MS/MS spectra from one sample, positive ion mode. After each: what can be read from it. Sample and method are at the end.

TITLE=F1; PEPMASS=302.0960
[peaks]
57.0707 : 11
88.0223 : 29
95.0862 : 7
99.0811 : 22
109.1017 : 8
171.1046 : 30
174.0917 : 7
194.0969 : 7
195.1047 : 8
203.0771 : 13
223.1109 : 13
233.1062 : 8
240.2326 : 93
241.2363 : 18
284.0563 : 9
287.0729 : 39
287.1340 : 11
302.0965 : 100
By mass alone: 109.1017 C8H13+, 99.0811 C6H11O+, 95.0862 C7H11+, 57.0707 C4H9+. RT 1460 s.

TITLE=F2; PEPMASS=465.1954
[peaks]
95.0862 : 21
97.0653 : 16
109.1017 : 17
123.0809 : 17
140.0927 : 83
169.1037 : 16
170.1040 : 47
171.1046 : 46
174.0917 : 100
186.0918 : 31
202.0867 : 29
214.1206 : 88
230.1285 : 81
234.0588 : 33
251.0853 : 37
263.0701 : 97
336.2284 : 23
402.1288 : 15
By mass alone: 123.0809 C8H11O+, 109.1017 C8H13+, 97.0653 C6H9O+, 95.0862 C7H11+. RT 1461 s.

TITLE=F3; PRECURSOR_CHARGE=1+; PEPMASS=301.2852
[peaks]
57.0707 : 11 [C4H9+]
69.0706 : 7 [C5H9+]
88.0222 : 10
95.0862 : 7 [C7H11+]
99.0811 : 19 [C6H11O+]
109.1017 : 6 [C8H13+]
119.9941 : 11
171.1046 : 23
174.0917 : 6
194.0969 : 9
195.1044 : 8
203.0769 : 19
223.1109 : 15
240.2326 : 100 [C15H30NO+ (loss of C2H7NO)]
241.2360 : 12
284.0562 : 6
287.0729 : 28
287.1341 : 8
C17H37N2O2+; most likely C17H36N2O2 as [M+H]+. No structure assigned. Estimated probability 0.80. RT 1460 s.
Chance of each structure: 38% lauramidopropyl dimethylamine oxide, CCCCCCCCCCCC(=O)NCCC[N+](C)(C)[O-] as [M+H]+; 3% 3-(dodecanoylamino)propyl-hydroxy-dimethylazanium, CCCCCCCCCCCC(=O)NCCC[N+](C)(C)O as [M]+; 59% something else

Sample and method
Source given for the study: environmental samples
Study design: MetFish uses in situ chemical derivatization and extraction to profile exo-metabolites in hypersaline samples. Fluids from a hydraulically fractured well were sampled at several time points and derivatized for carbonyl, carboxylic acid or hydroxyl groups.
Run details: method: amino acid targeted analysis; material: fracking fluid
Data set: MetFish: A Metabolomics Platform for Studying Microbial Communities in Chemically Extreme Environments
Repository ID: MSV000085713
